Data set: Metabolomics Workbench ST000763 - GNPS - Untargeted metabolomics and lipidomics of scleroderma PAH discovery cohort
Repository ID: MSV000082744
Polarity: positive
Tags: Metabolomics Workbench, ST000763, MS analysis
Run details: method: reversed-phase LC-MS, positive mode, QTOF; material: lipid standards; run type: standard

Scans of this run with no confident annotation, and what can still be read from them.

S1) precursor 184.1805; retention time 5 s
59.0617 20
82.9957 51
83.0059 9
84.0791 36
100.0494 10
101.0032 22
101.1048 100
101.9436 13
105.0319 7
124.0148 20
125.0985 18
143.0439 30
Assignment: Fragments with one fitting formula: 59.0617 C2H7N2+. No formula scored well. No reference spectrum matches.

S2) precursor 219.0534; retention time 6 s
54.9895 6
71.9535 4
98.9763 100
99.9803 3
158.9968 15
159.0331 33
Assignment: Reads as metal adduct ion.

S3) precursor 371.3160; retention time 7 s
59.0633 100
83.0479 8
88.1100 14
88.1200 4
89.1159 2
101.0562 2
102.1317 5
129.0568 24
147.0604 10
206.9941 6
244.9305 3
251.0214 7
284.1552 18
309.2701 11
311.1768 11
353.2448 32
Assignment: Ion formula probably C22H43O4+. This spectrum alone may not be enough to confirm it.

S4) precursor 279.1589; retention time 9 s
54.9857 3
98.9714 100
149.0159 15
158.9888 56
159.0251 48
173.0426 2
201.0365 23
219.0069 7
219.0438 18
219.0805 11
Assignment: Likely calcium adduct ion: CaC10H27N2O4+. A better scan would help confirm this.

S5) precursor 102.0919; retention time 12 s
58.0650 5 C3H8N+ loss of C2H4O
60.0443 100 C2H6NO+ loss of C3H6
60.0807 42 C3H10N+ loss of C2H2O
74.0947 3
Assignment: Ion formula probably C5H12NO+.

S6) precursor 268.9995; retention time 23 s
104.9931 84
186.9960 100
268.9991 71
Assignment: Likely salt cluster ion: C6H9O6Na4+.

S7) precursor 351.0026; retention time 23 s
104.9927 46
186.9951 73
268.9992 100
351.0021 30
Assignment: Likely salt cluster ion: C8H12O8Na5+.

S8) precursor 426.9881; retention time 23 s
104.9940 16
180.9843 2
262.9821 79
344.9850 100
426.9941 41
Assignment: Reads as inorganic or metal-containing ion.

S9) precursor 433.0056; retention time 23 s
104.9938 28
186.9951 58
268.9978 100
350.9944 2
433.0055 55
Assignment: Likely salt cluster ion: C10H15O10Na6+.

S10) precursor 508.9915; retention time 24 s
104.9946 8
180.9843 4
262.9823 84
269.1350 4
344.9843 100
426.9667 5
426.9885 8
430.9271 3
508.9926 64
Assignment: Reads as inorganic or metal-containing ion.

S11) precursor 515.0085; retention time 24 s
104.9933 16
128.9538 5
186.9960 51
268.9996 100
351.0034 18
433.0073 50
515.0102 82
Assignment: Likely salt cluster ion: C12H18O12Na7+.

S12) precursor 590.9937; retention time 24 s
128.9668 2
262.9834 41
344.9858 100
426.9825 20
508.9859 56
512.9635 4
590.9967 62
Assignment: Reads as inorganic or metal-containing ion.

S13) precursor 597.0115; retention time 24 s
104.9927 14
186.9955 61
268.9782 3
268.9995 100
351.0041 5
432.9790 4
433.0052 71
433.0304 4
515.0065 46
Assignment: Likely salt cluster ion: C14H21O14Na8+.

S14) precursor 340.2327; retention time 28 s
55.0241 3
73.0631 5
88.1126 12
89.0650 5
99.0449 70 C5H7O2+
117.0915 26 C6H13O2+
117.1108 8
147.0461 2
160.0018 2
189.1113 8
233.1381 23
270.9589 14
323.1205 31
323.2093 51 C15H31O7+ loss of NH3
323.2327 10
340.2330 100 precursor
Assignment: Likely formula C15H30O7 ([M+NH4]+, ion C15H34NO7+). A better scan would help confirm this.
Candidates for C15H30O7 [M+NH4]+, with the chance of each: CCOCCOCCOCCC(=O)OCCOCCOCC (in silico), p=0.16; none of these, p=0.84

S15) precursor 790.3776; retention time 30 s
105.0706 6 C8H9+
121.0648 3
267.1233 8 C14H19O5+
369.1696 2
387.1807 100 C22H27O6+
404.2068 53 C22H30NO6+
790.3795 20 precursor
Assignment: Likely formula C22H26O6 ([2M+NH4]+, ion C44H56NO12+). Another ion of the same compound would help confirm this.

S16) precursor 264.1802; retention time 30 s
55.0205 19
59.0515 18
73.0310 6
102.9696 4
113.0598 100 C6H9O2+
117.0901 9 C6H13O2+
131.0704 10 C6H11O3+
139.0735 5
143.9982 3
144.0586 3
175.1311 4
189.1134 5 C9H17O4+ loss of C3H9NO
229.1471 5
247.1544 96 C12H23O5+ loss of NH3
264.1827 24 precursor
Assignment: Likely formula C12H22O5 ([M+NH4]+, ion C12H26NO5+).

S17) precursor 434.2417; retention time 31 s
105.0709 10 C8H9+
106.0741 4
107.0827 1
119.0873 4
120.0880 1
120.1028 1
121.0641 5 C8H9O+
122.0702 3 C6H8N3+
123.0746 1
136.0839 1
146.1156 2
147.0637 2
149.0683 1
267.1267 1
268.1306 5
269.1309 2
283.1022 2
371.1690 1
388.1808 8
389.1872 33 C24H25N2O3+ loss of C2H7N
417.2186 10 C26H29N2O3+ loss of NH3
434.2451 100 precursor
Assignment: Ion formula probably C26H32N3O3+.

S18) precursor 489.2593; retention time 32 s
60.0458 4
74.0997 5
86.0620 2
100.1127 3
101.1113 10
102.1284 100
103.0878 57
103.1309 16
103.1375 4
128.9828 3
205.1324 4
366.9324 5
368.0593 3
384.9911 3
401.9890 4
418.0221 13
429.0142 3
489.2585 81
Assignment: Fragments with one fitting formula: 103.0878 C4H11N2O+, 102.1284 C6H16N+. No formula scored well. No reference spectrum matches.

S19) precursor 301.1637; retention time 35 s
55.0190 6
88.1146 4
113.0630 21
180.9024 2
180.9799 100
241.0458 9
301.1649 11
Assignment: Ion formula probably C15H25O6+. A better scan would help confirm this. Some main peaks are unassigned, so the spectrum may be mixed.

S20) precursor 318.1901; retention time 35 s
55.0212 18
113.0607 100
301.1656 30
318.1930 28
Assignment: Mass differences fit NH3 to 301.1656. Tentative formulas, best first: C15H28NO6+ (score 0.90, explains 82%). Under C15H28NO6+: fragment formulas: 301.1656 C15H25O6+, 113.0607 C6H9O2+. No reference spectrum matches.

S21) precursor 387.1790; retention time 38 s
69.0375 3
77.0406 3
79.0548 3
91.0551 2
93.0704 4
103.0548 4
105.0706 93 C8H9+
111.0445 2
119.0482 4 C8H7O+
121.0646 21 C8H9O+
129.0523 3
147.0657 4 C6H11O4+
267.1215 7 C14H19O5+
281.1026 5 C14H17O6+
327.0870 2
369.1677 4 C22H25O5+ loss of H2O
387.1785 100 precursor
Assignment: Likely formula C22H26O6 ([M+H]+, ion C22H27O6+).
Candidates for C22H26O6 [M+H]+, with the chance of each: Cc1ccc(C2OC3COC(c4ccc(C)cc4)OC3C(C(O)CO)O2)cc1, p=0.51; Cc1ccc(C2OCC(C3OC(c4ccc(C)cc4)OC3C(O)CO)O2)cc1, p=0.05; Cc1ccc(C2OCC(C(O)C(O)C3COC(c4ccc(C)cc4)O3)O2)cc1, p=0.04; none of these, p=0.40

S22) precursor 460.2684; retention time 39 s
107.0863 2
119.0856 50 C9H11+
129.0544 1
133.0654 1
135.0804 14 C9H11O+
147.0658 2
281.1382 9 C15H21O5+
295.1171 2
397.2011 2
415.2125 71 C24H31O6+ loss of C2H7N
460.2701 100 precursor
Assignment: Ion formula probably C26H38NO6+.
